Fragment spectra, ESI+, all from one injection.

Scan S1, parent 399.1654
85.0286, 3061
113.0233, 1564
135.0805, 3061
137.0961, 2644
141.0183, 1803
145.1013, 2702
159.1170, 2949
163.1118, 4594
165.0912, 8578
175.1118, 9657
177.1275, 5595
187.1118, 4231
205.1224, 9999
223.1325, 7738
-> Best ion formula, uncertain: C19H27O9+. Estimated probability 0.52. RT = 2.3 min.
Fragment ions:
85.0286 C4H5O2+
113.0233 C5H5O3+
135.0805 C9H11O+
137.0961 C9H13O+
141.0183 C6H5O4+
145.1013 C11H13+
159.1170 C12H15+
163.1118 C11H15O+
165.0912 C10H13O2+
175.1118 C12H15O+
177.1275 C12H17O+
187.1118 C13H15O+
205.1224 C13H17O2+ (loss of C6H10O7)
223.1325 C13H19O3+ (loss of C6H8O6)

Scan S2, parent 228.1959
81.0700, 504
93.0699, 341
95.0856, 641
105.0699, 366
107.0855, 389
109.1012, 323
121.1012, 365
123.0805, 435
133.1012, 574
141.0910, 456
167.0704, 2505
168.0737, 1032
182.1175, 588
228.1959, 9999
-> Composition C13H26NO2+; not identified further. Estimated probability 0.97. RT = 2.3 min.
Fragment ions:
81.0700 C6H9+ (loss of C7H17NO2)
93.0699 C7H9+ (loss of C6H17NO2)
95.0856 C7H11+ (loss of C6H15NO2)
105.0699 C8H9+ (loss of C5H17NO2)
107.0855 C8H11+ (loss of C5H15NO2)
109.1012 C8H13+ (loss of C5H13NO2)
121.1012 C9H13+ (loss of C4H13NO2)
123.0805 C8H11O+ (loss of C5H15NO)
133.1012 C10H13+ (loss of C3H13NO2)
141.0910 C8H13O2+ (loss of C5H13N)
228.1959 C13H26NO2+ (precursor)

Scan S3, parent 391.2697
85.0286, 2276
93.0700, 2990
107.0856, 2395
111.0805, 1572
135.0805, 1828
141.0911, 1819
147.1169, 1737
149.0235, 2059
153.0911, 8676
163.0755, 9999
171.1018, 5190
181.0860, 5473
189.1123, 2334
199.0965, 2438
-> Formula candidates: C20H39O7+ (score 0.77, explains 100%). If right, neutral C20H38O7, [M+H]+. Under C20H39O7+: assigned ions: 199.0965 C10H15O4+, 189.1123 C9H17O4+, 181.0860 C10H13O3+, 171.1018 C9H15O3+, 163.0755 C10H11O2+, 153.0911 C9H13O2+, 149.0235 C8H5O3+, 147.1169 C11H15+, 141.0911 C8H13O2+, 135.0805 C9H11O+, 111.0805 C7H11O+, 107.0856 C8H11+, 93.0700 C7H9+, 85.0286 C4H5O2+. RT = 2.4 min

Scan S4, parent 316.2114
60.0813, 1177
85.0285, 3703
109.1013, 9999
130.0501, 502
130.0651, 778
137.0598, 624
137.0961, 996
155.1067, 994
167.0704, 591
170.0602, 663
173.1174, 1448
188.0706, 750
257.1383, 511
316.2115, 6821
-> Tentatively the lipid CAR 9:1;O (C16H29NO5, [M+H]+). Estimated probability 0.67. RT = 2.2 min.
Fragment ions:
60.0813 C3H10N+
85.0285 C4H5O2+
109.1013 C8H13+
130.0501 C5H8NO3+ (loss of C11H22O2)
130.0651 C9H8N+ (loss of C7H22O5)
137.0598 C8H9O2+ (loss of C8H21NO3)
137.0961 C9H13O+ (loss of C7H17NO4)
155.1067 C9H15O2+ (loss of C7H15NO3)
167.0704 C9H11O3+ (loss of C7H19NO2)
173.1174 C9H17O3+ (loss of C7H13NO2)
257.1383 C13H21O5+ (loss of C3H9N)
316.2115 C16H30NO5+ (precursor)

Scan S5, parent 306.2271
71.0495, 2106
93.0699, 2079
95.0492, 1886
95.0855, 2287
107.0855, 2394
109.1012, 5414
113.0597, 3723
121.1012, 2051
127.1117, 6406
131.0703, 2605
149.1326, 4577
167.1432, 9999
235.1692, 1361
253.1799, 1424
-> Best ion formula, uncertain: C15H32NO5+. Estimated probability 0.86. RT = 2.4 min.
Fragment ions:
71.0495 C4H7O+
93.0699 C7H9+
95.0492 C6H7O+
95.0855 C7H11+
107.0855 C8H11+ (loss of C7H21NO5)
109.1012 C8H13+ (loss of C7H19NO5)
113.0597 C6H9O2+ (loss of C9H23NO3)
121.1012 C9H13+ (loss of C6H19NO5)
127.1117 C8H15O+ (loss of C7H17NO4)
131.0703 C6H11O3+ (loss of C9H21NO2)
149.1326 C11H17+ (loss of C4H15NO5)
167.1432 C11H19O+ (loss of C4H13NO4)
235.1692 C15H23O2+ (loss of H9NO3)
253.1799 C15H25O3+ (loss of 2 H2O + NH3)

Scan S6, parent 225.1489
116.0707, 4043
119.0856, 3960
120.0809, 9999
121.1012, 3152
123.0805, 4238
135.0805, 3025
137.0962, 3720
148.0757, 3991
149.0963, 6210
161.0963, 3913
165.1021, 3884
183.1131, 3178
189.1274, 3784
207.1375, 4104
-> Precursor loses H2O to 207.1375, 2 H2O to 189.1274. Small ions: 149.0963 C10H13O+, 137.0962 C9H13O+, 135.0805 C9H11O+, 123.0805 C8H11O+, 121.1012 C9H13+, 119.0856 C9H11+. RT = 2.2 min

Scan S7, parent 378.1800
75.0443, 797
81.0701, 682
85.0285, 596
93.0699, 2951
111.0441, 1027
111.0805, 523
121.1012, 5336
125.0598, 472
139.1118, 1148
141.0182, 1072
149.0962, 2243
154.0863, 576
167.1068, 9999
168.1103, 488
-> Small ions: 154.0863 C8H12NO2+, 149.0962 C10H13O+, 139.1118 C9H15O+, 121.1012 C9H13+, 111.0805 C7H11O+, 111.0441 C6H7O2+, 93.0699 C7H9+, 85.0285 C4H5O2+, 81.0701 C6H9+, 75.0443 C3H7O2+. RT = 2.2 min

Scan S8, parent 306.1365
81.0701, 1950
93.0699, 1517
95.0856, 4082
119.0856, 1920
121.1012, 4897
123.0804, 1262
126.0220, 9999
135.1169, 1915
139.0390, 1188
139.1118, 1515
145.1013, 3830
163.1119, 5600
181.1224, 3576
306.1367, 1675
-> Likely formula C13H23NO5S ([M+H]+, ion C13H24NO5S+). Estimated probability 0.76. RT = 2.2 min.
Fragment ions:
81.0701 C6H9+
93.0699 C7H9+
95.0856 C7H11+
119.0856 C9H11+ (loss of C4H13NO5S)
121.1012 C9H13+ (loss of C4H11NO5S)
123.0804 C8H11O+ (loss of C5H13NO4S)
126.0220 C2H8NO3S+ (loss of C11H16O2)
135.1169 C10H15+ (loss of C3H9NO5S)
139.0390 C7H7O3+ (loss of C6H17NO2S)
139.1118 C9H15O+ (loss of C4H9NO4S)
145.1013 C11H13+ (loss of C2H11NO5S)
163.1119 C11H15O+ (loss of C2H9NO4S)
181.1224 C11H17O2+ (loss of C2H7NO3S)
306.1367 C13H24NO5S+ (precursor)

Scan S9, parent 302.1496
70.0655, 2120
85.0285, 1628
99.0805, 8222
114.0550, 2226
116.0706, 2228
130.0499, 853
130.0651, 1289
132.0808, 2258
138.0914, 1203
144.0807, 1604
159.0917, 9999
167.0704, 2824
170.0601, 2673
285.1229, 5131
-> [M+H]+ of C16H19N3O3; probably trp-pro, NC(Cc1c[nH]c2ccccc12)C(=O)N1CCCC1C(=O)O or a near isomer. Class: Carboxylic acids and derivatives. Estimated probability 0.87. RT = 2.2 min.
Ranked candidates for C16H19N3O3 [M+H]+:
trp-pro, NC(Cc1c[nH]c2ccccc12)C(=O)N1CCCC1C(=O)O 0.87
other 0.13
Fragment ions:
70.0655 C4H8N+
85.0285 C4H5O2+
99.0805 C6H11O+
114.0550 C5H8NO2+ (loss of C11H12N2O)
116.0706 C5H10NO2+ (loss of C11H10N2O)
130.0499 C5H8NO3+ (loss of C11H12N2)
130.0651 C9H8N+ (loss of C7H12N2O3)
132.0808 C9H10N+ (loss of C7H10N2O3)
138.0914 C8H12NO+ (loss of C8H8N2O2)
144.0807 C10H10N+ (loss of C6H10N2O3)
159.0917 C10H11N2+ (loss of C6H9NO3)
167.0704 C9H11O3+ (loss of C7H9N3)
170.0601 C11H8NO+ (loss of C5H12N2O2)
285.1229 C16H17N2O3+ (loss of NH3)

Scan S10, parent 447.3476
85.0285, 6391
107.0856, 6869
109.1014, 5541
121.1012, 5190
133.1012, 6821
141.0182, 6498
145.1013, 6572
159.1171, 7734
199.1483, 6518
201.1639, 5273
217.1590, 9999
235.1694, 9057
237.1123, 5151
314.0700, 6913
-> Best ion formula, uncertain: C28H47O4+. This scan alone may not settle the call. Estimated probability 0.80. RT = 2.3 min.
Fragment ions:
85.0285 C4H5O2+
107.0856 C8H11+
109.1014 C8H13+
121.1012 C9H13+
133.1012 C10H13+
141.0182 C6H5O4+
145.1013 C11H13+
159.1171 C12H15+
199.1483 C15H19+
201.1639 C15H21+
217.1590 C15H21O+
235.1694 C15H23O2+
237.1123 C13H17O4+

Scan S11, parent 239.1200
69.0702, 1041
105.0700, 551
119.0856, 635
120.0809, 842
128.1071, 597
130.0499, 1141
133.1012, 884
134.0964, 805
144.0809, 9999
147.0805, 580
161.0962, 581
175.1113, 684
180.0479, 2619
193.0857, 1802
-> Small ions: 134.0964 C9H12N+, 133.1012 C10H13+, 128.1071 C7H14NO+, 120.0809 C8H10N+, 119.0856 C9H11+, 105.0700 C8H9+, 69.0702 C5H9+. RT = 2.2 min

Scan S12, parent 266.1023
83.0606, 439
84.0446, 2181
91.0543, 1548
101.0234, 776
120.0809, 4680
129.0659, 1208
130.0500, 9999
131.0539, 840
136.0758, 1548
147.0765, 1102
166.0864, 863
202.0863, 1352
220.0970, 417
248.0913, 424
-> Likely formula C13H15NO5 ([M+H]+, ion C13H16NO5+). Class: Carboxylic acids and derivatives. This scan alone may not settle the call. Estimated probability 0.89. RT = 2.3 min.
Ranked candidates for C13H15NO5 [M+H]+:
N-succinyl-phenylalanine, O=C(O)CCC(=O)NC(Cc1ccccc1)C(=O)O 0.38
other 0.62
Fragment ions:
84.0446 C4H6NO+ (loss of C9H10O4)
91.0543 C7H7+ (loss of C6H9NO5)
101.0234 C4H5O3+ (loss of C9H11NO2)
120.0809 C8H10N+ (loss of C5H6O5)
130.0500 C5H8NO3+ (loss of C8H8O2)
136.0758 C8H10NO+ (loss of C5H6O4)
166.0864 C9H12NO2+ (loss of C4H4O3)
202.0863 C12H12NO2+ (loss of CH2O2 + H2O)
220.0970 C12H14NO3+ (loss of CH2O2)
248.0913 C13H14NO4+ (loss of H2O)

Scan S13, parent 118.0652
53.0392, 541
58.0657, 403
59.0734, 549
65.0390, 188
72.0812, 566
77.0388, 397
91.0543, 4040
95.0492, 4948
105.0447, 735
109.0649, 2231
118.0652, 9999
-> Composition C8H8N+; not identified further. RT = 2.3 min

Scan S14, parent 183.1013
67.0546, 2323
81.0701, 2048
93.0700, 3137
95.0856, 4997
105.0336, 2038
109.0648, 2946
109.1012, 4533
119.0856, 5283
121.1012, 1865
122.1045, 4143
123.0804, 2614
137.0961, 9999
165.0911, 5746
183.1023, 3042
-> Composition C10H15O3+; not identified further. This scan alone may not settle the call. Estimated probability 0.98. RT = 2.3 min.
Fragment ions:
67.0546 C5H7+ (loss of C5H8O3)
81.0701 C6H9+ (loss of C4H6O3)
93.0700 C7H9+ (loss of C3H6O3)
95.0856 C7H11+ (loss of C3H4O3)
105.0336 C7H5O+ (loss of C3H10O2)
109.0648 C7H9O+ (loss of C3H6O2)
109.1012 C8H13+ (loss of C2H2O3)
119.0856 C9H11+ (loss of CH2O2 + H2O)
121.1012 C9H13+ (loss of CH2O3)
123.0804 C8H11O+ (loss of C2H4O2)
137.0961 C9H13O+ (loss of CH2O2)
165.0911 C10H13O2+ (loss of H2O)
183.1023 C10H15O3+ (precursor)

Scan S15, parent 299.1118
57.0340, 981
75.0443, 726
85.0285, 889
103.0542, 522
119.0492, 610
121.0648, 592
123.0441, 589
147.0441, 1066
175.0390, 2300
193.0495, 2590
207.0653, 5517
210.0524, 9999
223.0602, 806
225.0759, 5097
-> Likely formula C14H18O7 ([M+H]+, ion C14H19O7+). Estimated probability 0.86. RT = 2.4 min.
Ranked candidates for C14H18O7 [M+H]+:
COc1cc(C=CC(=O)O)cc(OC)c1OCC(O)CO (in silico) 0.05
COc1cc(C=CC(=O)O)cc(OC)c1OC(CO)CO (in silico) 0.05
other 0.90
Fragment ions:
57.0340 C3H5O+
75.0443 C3H7O2+
85.0285 C4H5O2+
103.0542 C8H7+ (loss of C6H12O7)
119.0492 C8H7O+ (loss of C6H12O6)
121.0648 C8H9O+ (loss of C6H10O6)
123.0441 C7H7O2+ (loss of C7H12O5)
147.0441 C9H7O2+ (loss of C5H12O5)
193.0495 C10H9O4+ (loss of C4H10O3)
207.0653 C11H11O4+ (loss of C3H8O3)
210.0524 C10H10O5+•
223.0602 C11H11O5+ (loss of C3H8O2)
225.0759 C11H13O5+ (loss of C3H6O2)

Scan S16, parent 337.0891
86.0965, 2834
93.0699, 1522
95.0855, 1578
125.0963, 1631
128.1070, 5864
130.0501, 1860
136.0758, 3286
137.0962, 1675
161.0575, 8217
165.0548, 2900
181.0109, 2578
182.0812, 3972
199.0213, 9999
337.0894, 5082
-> Precursor loses C6H8O6 to 161.0575. Small ions: 137.0962 C9H13O+, 136.0758 C8H10NO+, 130.0501 C5H8NO3+, 128.1070 C7H14NO+, 125.0963 C8H13O+, 95.0855 C7H11+, 93.0699 C7H9+, 86.0965 C5H12N+. Often a marker: 136.0758 (tyrosine immonium), 86.0965 (leucine or isoleucine immonium); isomers are possible. RT = 2.3 min

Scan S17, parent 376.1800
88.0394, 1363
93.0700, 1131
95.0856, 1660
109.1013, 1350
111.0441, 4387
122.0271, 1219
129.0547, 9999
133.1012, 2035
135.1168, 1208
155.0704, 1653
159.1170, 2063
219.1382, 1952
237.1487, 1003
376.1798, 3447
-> Best ion formula, uncertain: C17H30NO6S+. Estimated probability 0.78. RT = 2.4 min.
Fragment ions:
88.0394 C3H6NO2+
93.0700 C7H9+
95.0856 C7H11+
109.1013 C8H13+
111.0441 C6H7O2+
122.0271 C3H8NO2S+
129.0547 C6H9O3+
133.1012 C10H13+
135.1168 C10H15+
155.0704 C8H11O3+
159.1170 C12H15+
219.1382 C14H19O2+ (loss of C3H11NO4S)
237.1487 C14H21O3+ (loss of C3H9NO3S)
376.1798 C17H30NO6S+ (precursor)

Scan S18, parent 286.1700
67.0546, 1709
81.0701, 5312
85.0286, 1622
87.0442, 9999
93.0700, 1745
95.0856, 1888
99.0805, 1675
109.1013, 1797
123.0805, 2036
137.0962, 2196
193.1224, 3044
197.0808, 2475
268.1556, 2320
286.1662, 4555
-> Small ions: 137.0962 C9H13O+, 123.0805 C8H11O+, 109.1013 C8H13+, 99.0805 C6H11O+, 95.0856 C7H11+, 93.0700 C7H9+, 85.0286 C4H5O2+, 81.0701 C6H9+, 67.0546 C5H7+. RT = 2.4 min

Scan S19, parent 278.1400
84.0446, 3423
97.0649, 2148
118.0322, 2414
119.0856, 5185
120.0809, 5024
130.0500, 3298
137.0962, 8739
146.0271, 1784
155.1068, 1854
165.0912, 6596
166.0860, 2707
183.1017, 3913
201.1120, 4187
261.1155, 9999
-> Best ion formula, uncertain: C12H24NO4S+. Estimated probability 0.74. RT = 2.2 min.
Fragment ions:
84.0446 C4H6NO+ (loss of C8H18O3S)
97.0649 C6H9O+ (loss of C6H15NO3S)
118.0322 C4H8NOS+ (loss of C8H16O3)
119.0856 C9H11+ (loss of C3H13NO4S)
120.0809 C8H10N+ (loss of C4H14O4S)
130.0500 C5H8NO3+ (loss of C7H16OS)
137.0962 C9H13O+ (loss of C3H11NO3S)
146.0271 C5H8NO2S+ (loss of C7H16O2)
155.1068 C9H15O2+ (loss of C3H9NO2S)
165.0912 C10H13O2+ (loss of C2H11NO2S)
166.0860 C9H12NO2+ (loss of C3H12O2S)
183.1017 C10H15O3+ (loss of C2H9NOS)
201.1120 C10H17O4+ (loss of C2H7NS)
261.1155 C12H21O4S+ (loss of NH3)

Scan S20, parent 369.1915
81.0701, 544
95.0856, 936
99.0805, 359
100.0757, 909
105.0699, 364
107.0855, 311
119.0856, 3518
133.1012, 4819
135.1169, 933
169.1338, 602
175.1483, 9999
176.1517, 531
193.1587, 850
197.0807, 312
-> Best ion formula, uncertain: C19H29O7+. Estimated probability 0.76. RT = 2.4 min.
Fragment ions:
81.0701 C6H9+
95.0856 C7H11+
119.0856 C9H11+
133.1012 C10H13+
135.1169 C10H15+
175.1483 C13H19+ (loss of C6H10O7)
193.1587 C13H21O+ (loss of C6H8O6)

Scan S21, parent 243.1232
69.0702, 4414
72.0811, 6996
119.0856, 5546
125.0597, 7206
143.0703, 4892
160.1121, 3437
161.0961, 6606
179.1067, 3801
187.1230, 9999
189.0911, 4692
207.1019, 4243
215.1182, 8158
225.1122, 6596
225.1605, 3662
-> Precursor loses H2O to 225.1122, 2 H2O to 207.1019, 3 H2O to 189.0911, CH2O2 + H2O to 179.1067. Small ions: 160.1121 C11H14N+, 143.0703 C7H11O3+, 125.0597 C7H9O2+, 119.0856 C9H11+, 72.0811 C4H10N+, 69.0702 C5H9+. RT = 2.2 min

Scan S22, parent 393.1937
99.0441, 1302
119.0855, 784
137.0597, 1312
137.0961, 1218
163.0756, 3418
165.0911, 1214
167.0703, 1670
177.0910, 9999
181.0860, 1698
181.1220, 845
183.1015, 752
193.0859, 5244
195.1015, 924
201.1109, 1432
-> Small ions: 137.0961 C9H13O+, 119.0855 C9H11+, 99.0441 C5H7O2+. RT = 2.4 min

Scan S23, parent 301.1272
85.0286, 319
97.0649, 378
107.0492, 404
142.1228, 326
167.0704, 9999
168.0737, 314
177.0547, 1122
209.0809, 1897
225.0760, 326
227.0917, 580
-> Best ion formula, uncertain: C14H21O7+. Estimated probability 0.73. RT = 2.3 min.
Ranked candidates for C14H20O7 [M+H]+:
COc1cc(CCC(=O)OCC(O)CO)cc(OC)c1O (in silico) 0.11
other 0.89
Fragment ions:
107.0492 C7H7O+ (loss of C7H14O6)
167.0704 C9H11O3+ (loss of C5H10O4)
209.0809 C11H13O4+ (loss of C3H8O3)
227.0917 C11H15O5+ (loss of C3H6O2)

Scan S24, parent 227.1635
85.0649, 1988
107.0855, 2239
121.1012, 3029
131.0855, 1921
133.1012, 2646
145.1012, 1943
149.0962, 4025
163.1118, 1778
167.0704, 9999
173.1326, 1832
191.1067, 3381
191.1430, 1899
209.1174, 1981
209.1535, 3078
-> Likely formula C13H22O3 ([M+H]+, ion C13H23O3+). Estimated probability 0.90. RT = 2.2 min.
Fragment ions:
85.0649 C5H9O+ (loss of C8H14O2)
107.0855 C8H11+ (loss of C5H12O3)
121.1012 C9H13+ (loss of C4H10O3)
131.0855 C10H11+ (loss of C3H12O3)
133.1012 C10H13+ (loss of C3H10O3)
145.1012 C11H13+ (loss of C2H10O3)
149.0962 C10H13O+ (loss of C3H10O2)
163.1118 C11H15O+ (loss of C2H8O2)
173.1326 C13H17+ (loss of 3 H2O)
191.1430 C13H19O+ (loss of 2 H2O)
209.1535 C13H21O2+ (loss of H2O)

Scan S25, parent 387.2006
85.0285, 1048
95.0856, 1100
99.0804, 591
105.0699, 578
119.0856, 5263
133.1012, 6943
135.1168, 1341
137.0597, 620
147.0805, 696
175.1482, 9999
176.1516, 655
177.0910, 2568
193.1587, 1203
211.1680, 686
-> Likely formula C19H30O8 ([M+H]+, ion C19H31O8+). Estimated probability 0.81. RT = 2.4 min.
Fragment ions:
85.0285 C4H5O2+
95.0856 C7H11+
99.0804 C6H11O+
105.0699 C8H9+
119.0856 C9H11+
133.1012 C10H13+
135.1168 C10H15+
137.0597 C8H9O2+
147.0805 C10H11O+
175.1482 C13H19+
177.0910 C11H13O2+
193.1587 C13H21O+ (loss of C6H10O7)

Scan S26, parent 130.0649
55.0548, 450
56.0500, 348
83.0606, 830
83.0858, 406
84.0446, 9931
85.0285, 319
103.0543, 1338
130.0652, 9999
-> Best ion formula, uncertain: C9H8N+. Possibly formed in the source. RT = 2.2 min

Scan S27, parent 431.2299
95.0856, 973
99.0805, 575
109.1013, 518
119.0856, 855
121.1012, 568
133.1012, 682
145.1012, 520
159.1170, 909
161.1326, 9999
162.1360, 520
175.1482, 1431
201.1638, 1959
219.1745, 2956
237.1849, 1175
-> Best ion formula, uncertain: C21H35O9+. Estimated probability 0.63. RT = 2.4 min.
Fragment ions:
95.0856 C7H11+
99.0805 C6H11O+
109.1013 C8H13+
119.0856 C9H11+
121.1012 C9H13+
133.1012 C10H13+
145.1012 C11H13+
159.1170 C12H15+
161.1326 C12H17+
175.1482 C13H19+
201.1638 C15H21+
219.1745 C15H23O+
237.1849 C15H25O2+ (loss of C6H10O7)

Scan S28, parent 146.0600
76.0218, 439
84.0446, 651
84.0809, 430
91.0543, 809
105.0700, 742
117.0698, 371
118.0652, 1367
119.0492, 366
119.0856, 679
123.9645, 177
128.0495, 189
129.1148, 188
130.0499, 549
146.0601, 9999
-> Composition C9H8NO+; not identified further. Possibly formed in the source. RT = 2.3 min

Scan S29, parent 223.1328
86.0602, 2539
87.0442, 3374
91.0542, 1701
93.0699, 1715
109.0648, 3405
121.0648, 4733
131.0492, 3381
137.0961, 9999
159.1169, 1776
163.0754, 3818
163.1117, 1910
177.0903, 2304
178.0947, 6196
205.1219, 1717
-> Likely formula C13H18O3 ([M+H]+, ion C13H19O3+). Estimated probability 0.78. RT = 2.4 min.
Fragment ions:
87.0442 C4H7O2+ (loss of C9H12O)
91.0542 C7H7+ (loss of C6H12O3)
93.0699 C7H9+ (loss of C6H10O3)
109.0648 C7H9O+ (loss of C6H10O2)
121.0648 C8H9O+ (loss of C5H10O2)
137.0961 C9H13O+ (loss of C4H6O2)
159.1169 C12H15+ (loss of CH2O2 + H2O)
163.0754 C10H11O2+ (loss of C3H8O)
163.1117 C11H15O+ (loss of C2H4O2)
177.0903 C11H13O2+ (loss of C2H6O)
205.1219 C13H17O2+ (loss of H2O)

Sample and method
Species: Homo sapiens
Mass spectrometer: Q Exactive
Extract: methanol
Material: urine
Method: C18 positive ESI, Q Exactive
Clinical group: healthy
Study: Amerindians UrbanizationGradient
